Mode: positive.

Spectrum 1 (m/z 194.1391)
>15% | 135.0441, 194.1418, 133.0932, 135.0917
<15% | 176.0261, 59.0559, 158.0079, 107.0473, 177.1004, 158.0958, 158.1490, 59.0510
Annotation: By mass alone: 135.0917 C8H11N2+. Retention time: 0.1 min.

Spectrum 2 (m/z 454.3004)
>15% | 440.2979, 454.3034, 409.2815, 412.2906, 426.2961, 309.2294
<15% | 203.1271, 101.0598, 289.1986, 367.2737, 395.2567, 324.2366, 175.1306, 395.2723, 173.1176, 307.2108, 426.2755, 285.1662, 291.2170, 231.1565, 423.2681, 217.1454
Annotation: Mass differences fit C2H2O to 412.2906. By mass alone: 173.1176 C9H17O3+, 101.0598 C5H9O2+. Retention time: 0.1 min.

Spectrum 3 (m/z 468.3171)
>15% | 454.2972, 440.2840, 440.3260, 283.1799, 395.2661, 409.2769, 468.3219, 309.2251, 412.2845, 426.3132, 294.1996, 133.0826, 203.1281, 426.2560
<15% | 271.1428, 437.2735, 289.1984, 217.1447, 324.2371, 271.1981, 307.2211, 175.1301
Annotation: Mass differences fit C2H4 to 440.2840, CH5N to 437.2735. Retention time: 0.1 min.

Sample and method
Species: Mus musculus
Run details: material: lipid standards; run type: standard; method: QTOF positive mode
Data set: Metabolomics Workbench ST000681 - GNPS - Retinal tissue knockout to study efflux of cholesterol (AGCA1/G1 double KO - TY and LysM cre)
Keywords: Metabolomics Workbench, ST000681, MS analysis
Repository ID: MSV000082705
